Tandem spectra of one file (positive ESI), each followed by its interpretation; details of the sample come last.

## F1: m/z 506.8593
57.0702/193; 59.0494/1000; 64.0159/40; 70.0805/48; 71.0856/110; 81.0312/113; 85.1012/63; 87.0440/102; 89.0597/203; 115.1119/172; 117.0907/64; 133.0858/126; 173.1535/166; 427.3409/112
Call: Small ions: 173.1535 C10H21O2+, 133.0858 C6H13O3+, 117.0907 C6H13O2+, 115.1119 C7H15O+, 89.0597 C4H9O2+, 87.0440 C4H7O2+, 85.1012 C6H13+, 71.0856 C5H11+, 59.0494 C3H7O+, 57.0702 C4H9+. Possible markers: 89.0597 (polyethylene glycol unit). No formula scored well. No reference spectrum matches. Retention time: 9.3 min.

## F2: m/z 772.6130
57.0702/254 [C4H9+]; 59.0494/279 [C3H7O+]; 69.0700/46 [C5H9+]; 71.0856/305 [C5H11+]; 73.0648/110 [C4H9O+]; 83.0855/59 [C6H11+]; 85.1012/222 [C6H13+]; 87.0441/117 [C4H7O2+]; 89.0597/1000 [C4H9O2+]; 97.1012/78 [C7H13+]; 111.1167/54 [C8H15+]; 117.0910/197 [C6H13O2+]; 130.0863/102; 133.0860/593 [C6H13O3+]; 177.1122/211 [C8H17O4+]; 341.3412/53 [C22H45O2+]; 755.5883/45 [C40H83O12+ (NH3 lost)]; 772.6235/50 [C40H86NO12+ precursor]
Call: [M+NH4]+ of C40H82O12; a weak lead is CCCCCCCCCCCCCCCCCCOCCOCCOCCOCCOCCOCCOCCOCCOCCOCCOCCO or something close to it. Estimated probability 0.57. Retention time: 9.3 min.
Ranked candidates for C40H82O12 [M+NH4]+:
CCCCCCCCCCCCCCCCCCOCCOCCOCCOCCOCCOCCOCCOCCOCCOCCOCCO, p=57%
something else, p=43%

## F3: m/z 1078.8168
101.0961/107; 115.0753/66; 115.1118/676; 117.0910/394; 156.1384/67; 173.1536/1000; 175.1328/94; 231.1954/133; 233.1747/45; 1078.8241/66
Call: Small ions: 173.1536 C10H21O2+, 156.1384 C9H18NO+, 117.0910 C6H13O2+, 115.1118 C7H15O+, 115.0753 C6H11O2+, 101.0961 C6H13O+. No formula scored well. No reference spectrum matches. Retention time: 9.2 min.

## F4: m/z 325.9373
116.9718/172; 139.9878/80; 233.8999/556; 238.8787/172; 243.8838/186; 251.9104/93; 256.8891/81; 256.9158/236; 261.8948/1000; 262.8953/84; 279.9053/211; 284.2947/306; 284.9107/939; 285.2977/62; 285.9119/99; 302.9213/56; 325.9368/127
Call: Likely inorganic or metal-containing ion. Estimated probability 0.80. Retention time: 9.4 min.

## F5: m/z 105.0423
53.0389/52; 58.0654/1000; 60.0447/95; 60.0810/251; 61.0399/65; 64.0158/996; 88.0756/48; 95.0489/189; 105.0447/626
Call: Small ions: 60.0447 C2H6NO+, 53.0389 C4H5+. No formula scored well. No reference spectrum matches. Retention time: 9.4 min.

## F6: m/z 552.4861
57.0702/325 [C4H9+]; 59.0494/244 [C3H7O+]; 71.0856/302 [C5H11+]; 73.0648/60 [C4H9O+]; 83.0856/48 [C6H11+]; 85.1012/229 [C6H13+]; 89.0597/1000; 97.1013/52 [C7H13+]; 111.1167/43 [C8H15+]; 117.0911/54 [C6H13O2+]; 130.0863/90; 133.0859/511; 177.1122/162; 283.1752/152 [C12H27O7+]; 341.3420/59; 535.4562/208 [C30H63O7+ (NH3 lost)]
Call: [M+NH4]+ of C30H62O7; a weak lead is CCCCCCCCCCCCCCCCCCOCCOCCOCCOCCOCCOCCO or something close to it. Estimated probability 0.66. Retention time: 9.4 min.
Ranked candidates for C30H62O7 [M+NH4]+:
CCCCCCCCCCCCCCCCCCOCCOCCOCCOCCOCCOCCO, p=66%
something else, p=34%

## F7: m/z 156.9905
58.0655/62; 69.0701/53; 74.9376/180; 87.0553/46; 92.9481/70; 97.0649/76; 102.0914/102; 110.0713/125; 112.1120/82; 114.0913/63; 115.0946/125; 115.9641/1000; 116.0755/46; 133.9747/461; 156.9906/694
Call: Likely inorganic or metal-containing ion. This scan alone may not settle the call. Estimated probability 0.78. Retention time: 9.2 min.

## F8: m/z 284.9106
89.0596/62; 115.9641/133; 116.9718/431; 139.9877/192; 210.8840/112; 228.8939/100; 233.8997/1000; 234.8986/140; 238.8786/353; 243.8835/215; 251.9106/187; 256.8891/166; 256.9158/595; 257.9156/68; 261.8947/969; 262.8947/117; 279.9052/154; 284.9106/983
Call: Likely inorganic or metal-containing ion. Estimated probability 0.80. Retention time: 9.3 min.

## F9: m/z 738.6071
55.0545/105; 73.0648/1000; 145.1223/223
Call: Small ions: 145.1223 C8H17O2+, 73.0648 C4H9O+, 55.0545 C4H7+. No formula scored well. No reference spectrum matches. Retention time: 9.2 min.

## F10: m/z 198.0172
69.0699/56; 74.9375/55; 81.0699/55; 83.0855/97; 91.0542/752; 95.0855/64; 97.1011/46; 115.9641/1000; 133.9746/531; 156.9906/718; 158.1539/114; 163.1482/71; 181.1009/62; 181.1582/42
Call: No formula scored well. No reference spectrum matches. Retention time: 9.3 min.

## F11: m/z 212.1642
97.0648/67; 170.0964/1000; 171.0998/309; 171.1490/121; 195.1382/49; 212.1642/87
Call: Best ion formula, uncertain: C12H22NO2+. Much of the strong signal is not assigned to this ion. Retention time: 9.4 min.

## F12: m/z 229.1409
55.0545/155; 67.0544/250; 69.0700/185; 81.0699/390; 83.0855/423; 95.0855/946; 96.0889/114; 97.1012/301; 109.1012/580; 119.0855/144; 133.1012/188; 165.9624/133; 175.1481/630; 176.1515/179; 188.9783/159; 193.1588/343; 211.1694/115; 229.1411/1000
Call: No formula scored well. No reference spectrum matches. Retention time: 9.3 min.

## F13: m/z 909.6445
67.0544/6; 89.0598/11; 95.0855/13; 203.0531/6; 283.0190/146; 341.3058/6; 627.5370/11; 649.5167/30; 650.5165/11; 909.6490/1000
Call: Best ion formula, uncertain: C46H94NaO15+. Another ion of the same compound would help confirm this. Retention time: 9.2 min.

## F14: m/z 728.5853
57.0702/243 [C4H9+]; 59.0494/62 [C3H7O+]; 71.0856/278 [C5H11+]; 73.0649/77 [C4H9O+]; 83.0855/52 [C6H11+]; 85.1012/210 [C6H13+]; 87.0441/95 [C4H7O2+]; 89.0597/1000; 97.1012/74 [C7H13+]; 117.0910/107 [C6H13O2+]; 130.0864/84; 133.0859/577; 177.1122/213; 264.2684/60 [C18H34N+]; 341.3420/51 [C22H45O2+]; 711.5610/71 [C38H79O11+ (NH3 lost)]
Call: [M+NH4]+ of C38H78O11; a weak lead is CCCCCCCCCCCCCCCCCCOCCOCCOCCOCCOCCOCCOCCOCCOCCOCCO or something close to it. Likely class: Organooxygen compounds. Estimated probability 0.67. Retention time: 9.3 min.
Ranked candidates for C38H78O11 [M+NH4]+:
CCCCCCCCCCCCCCCCCCOCCOCCOCCOCCOCCOCCOCCOCCOCCOCCO, p=67%
something else, p=33%

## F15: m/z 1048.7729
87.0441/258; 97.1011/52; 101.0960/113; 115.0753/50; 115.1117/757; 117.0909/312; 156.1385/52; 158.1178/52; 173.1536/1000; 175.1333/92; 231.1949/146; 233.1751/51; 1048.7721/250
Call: Small ions: 173.1536 C10H21O2+, 158.1178 C8H16NO2+, 156.1385 C9H18NO+, 117.0909 C6H13O2+, 115.1117 C7H15O+, 115.0753 C6H11O2+, 101.0960 C6H13O+, 97.1011 C7H13+, 87.0441 C4H7O2+. No formula scored well. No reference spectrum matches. Retention time: 9.4 min.

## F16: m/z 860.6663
69.0700/46 [C5H9+]; 71.0856/279 [C5H11+]; 73.0648/108 [C4H9O+]; 83.0855/49 [C6H11+]; 85.1012/186 [C6H13+]; 87.0441/133 [C4H7O2+]; 89.0597/1000 [C4H9O2+]; 97.1012/70 [C7H13+]; 117.0909/131 [C6H13O2+]; 130.0863/90; 133.0859/571 [C6H13O3+]; 177.1121/216 [C8H17O4+]; 221.1381/41 [C10H21O5+]; 341.3406/55 [C22H45O2+]; 860.6719/61 [C44H94NO14+ precursor]
Call: [M+NH4]+ of C44H90O14; a weak lead is CCCCCCCCCCCCCCCCCCOCCOCCOCCOCCOCCOCCOCCOCCOCCOCCOCCOCCOCCO or something close to it. Estimated probability 0.58. Retention time: 9.2 min.
Ranked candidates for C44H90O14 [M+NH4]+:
CCCCCCCCCCCCCCCCCCOCCOCCOCCOCCOCCOCCOCCOCCOCCOCCOCCOCCOCCO, p=58%
something else, p=42%

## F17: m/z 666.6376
57.0702/47 [C4H9+]; 59.0494/69 [C3H7O+]; 89.0596/59; 311.2942/1000 [C20H39O2+]; 312.2978/135; 666.6387/295 [C42H84NO4+ precursor]
Call: Best ion formula, uncertain: C42H84NO4+. Estimated probability 0.64. Retention time: 9.4 min.
Ranked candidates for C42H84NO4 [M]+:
dimethylbis[2-(octadecanoyloxy)ethyl]azanium, CCCCCCCCCCCCCCCCCC(=O)OCC[N+](C)(C)CCOC(=O)CCCCCCCCCCCCCCCCC, p=30%
something else, p=70%

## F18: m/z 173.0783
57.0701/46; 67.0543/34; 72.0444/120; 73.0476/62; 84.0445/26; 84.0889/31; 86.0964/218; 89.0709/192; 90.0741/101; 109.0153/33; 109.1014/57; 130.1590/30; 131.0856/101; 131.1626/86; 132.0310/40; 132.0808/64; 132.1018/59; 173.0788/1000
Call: Small ions: 57.0701 C4H9+. No formula scored well. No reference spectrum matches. Retention time: 9.2 min.

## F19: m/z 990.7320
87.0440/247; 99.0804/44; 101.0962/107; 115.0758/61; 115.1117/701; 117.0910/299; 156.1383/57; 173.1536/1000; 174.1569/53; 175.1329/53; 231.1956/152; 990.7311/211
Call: Small ions: 173.1536 C10H21O2+, 156.1383 C9H18NO+, 117.0910 C6H13O2+, 115.1117 C7H15O+, 115.0758 C6H11O2+, 101.0962 C6H13O+, 87.0440 C4H7O2+. No formula scored well. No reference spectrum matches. Retention time: 9.2 min.

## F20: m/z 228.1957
67.0544/226 [C5H7+ (C8H19NO2 lost)]; 81.0699/379 [C6H9+ (C7H17NO2 lost)]; 83.0855/449 [C6H11+ (C7H15NO2 lost)]; 95.0855/941 [C7H11+ (C6H15NO2 lost)]; 97.1012/322 [C7H13+ (C6H13NO2 lost)]; 109.1012/637 [C8H13+ (C5H13NO2 lost)]; 116.9516/357; 117.9595/259; 118.9674/205; 119.9752/460; 134.9622/295; 141.9834/237; 142.9913/366; 163.9648/1000; 175.1481/764 [C13H19+ (2 H2O + NH3 lost)]; 186.9809/943; 193.1587/407 [C13H21O+ (H2O + NH3 lost)]; 228.1960/237 [C13H26NO2+ precursor]
Call: The ion is C13H26NO2+. Estimated probability 0.99. Retention time: 9.2 min.

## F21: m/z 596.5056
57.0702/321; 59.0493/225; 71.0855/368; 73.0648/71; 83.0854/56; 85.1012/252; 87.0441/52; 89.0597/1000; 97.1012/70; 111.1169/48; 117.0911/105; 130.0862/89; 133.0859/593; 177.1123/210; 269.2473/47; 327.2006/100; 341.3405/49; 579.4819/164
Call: Small ions: 133.0859 C6H13O3+, 130.0862 C6H12NO2+, 117.0911 C6H13O2+, 97.1012 C7H13+, 89.0597 C4H9O2+, 87.0441 C4H7O2+, 85.1012 C6H13+, 83.0854 C6H11+, 73.0648 C4H9O+, 71.0855 C5H11+, 59.0493 C3H7O+, 57.0702 C4H9+. Possible markers: 133.0859 (polyethylene glycol unit), 89.0597 (polyethylene glycol unit). No formula scored well. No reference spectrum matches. Retention time: 9.4 min.

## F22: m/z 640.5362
57.0702/297 [C4H9+]; 71.0855/310 [C5H11+]; 73.0648/78 [C4H9O+]; 83.0855/66 [C6H11+]; 85.1012/208 [C6H13+]; 87.0441/56 [C4H7O2+]; 89.0597/1000; 97.1012/85 [C7H13+]; 117.0909/70 [C6H13O2+]; 130.0863/92; 133.0859/590; 177.1121/210; 283.2629/255 [C18H35O2+]; 284.2663/104; 311.2943/111 [C20H39O2+]; 312.2978/85; 371.2273/69 [C16H35O9+]; 623.5092/120 [C34H71O9+ (NH3 lost)]
Call: [M+NH4]+ of C34H70O9; a weak lead is CCCCCCCCCCCCCCCCCCOCCOCCOCCOCCOCCOCCOCCOCCO or something close to it. Estimated probability 0.59. Retention time: 9.3 min.
Ranked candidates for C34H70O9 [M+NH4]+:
CCCCCCCCCCCCCCCCCCOCCOCCOCCOCCOCCOCCOCCOCCO, p=59%
something else, p=41%

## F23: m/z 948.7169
71.0856/225 [C5H11+]; 73.0648/104 [C4H9O+]; 83.0854/53 [C6H11+]; 85.1012/179 [C6H13+]; 87.0441/190 [C4H7O2+]; 89.0597/1000 [C4H9O2+]; 97.1012/74 [C7H13+]; 111.1169/41 [C8H15+]; 117.0910/134 [C6H13O2+]; 130.0862/113; 131.0704/49 [C6H11O3+]; 133.0859/588 [C6H13O3+]; 175.0966/41 [C8H15O4+]; 177.1121/231 [C8H17O4+]; 221.1386/48 [C10H21O5+]; 341.3406/51 [C22H45O2+]; 385.3668/40 [C24H49O3+]; 948.7206/108 [C48H102NO16+ precursor]
Call: Likely formula C48H98O16 ([M+NH4]+, ion C48H102NO16+). Estimated probability 0.88. Retention time: 9.2 min.
Ranked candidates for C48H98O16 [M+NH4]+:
CCCCCCCCCCCCCCCCCCOCCOCCOCCOCCOCCOCCOCCOCCOCCOCCOCCOCCOCCOCCOCCO, p=48%
something else, p=52%

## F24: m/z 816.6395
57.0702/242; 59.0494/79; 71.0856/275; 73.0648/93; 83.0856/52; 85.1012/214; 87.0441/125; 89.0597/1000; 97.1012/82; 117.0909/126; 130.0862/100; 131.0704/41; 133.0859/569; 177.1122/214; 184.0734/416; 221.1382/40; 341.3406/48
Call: Small ions: 133.0859 C6H13O3+, 130.0862 C6H12NO2+, 117.0909 C6H13O2+, 97.1012 C7H13+, 89.0597 C4H9O2+, 87.0441 C4H7O2+, 85.1012 C6H13+, 83.0856 C6H11+, 73.0648 C4H9O+, 71.0856 C5H11+, 59.0494 C3H7O+, 57.0702 C4H9+. Possible markers: 133.0859 (polyethylene glycol unit), 89.0597 (polyethylene glycol unit). No formula scored well. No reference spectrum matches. Retention time: 9.3 min.

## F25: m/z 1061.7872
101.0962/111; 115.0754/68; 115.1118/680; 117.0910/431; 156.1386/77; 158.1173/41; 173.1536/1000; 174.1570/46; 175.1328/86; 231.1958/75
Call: Small ions: 173.1536 C10H21O2+, 156.1386 C9H18NO+, 117.0910 C6H13O2+, 115.1118 C7H15O+, 115.0754 C6H11O2+, 101.0962 C6H13O+. No formula scored well. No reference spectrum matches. Retention time: 9.3 min.

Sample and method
Instrument: Q Exactive
Run type: pooled QC
Method: C18 positive ESI Q Exactive Plus
Data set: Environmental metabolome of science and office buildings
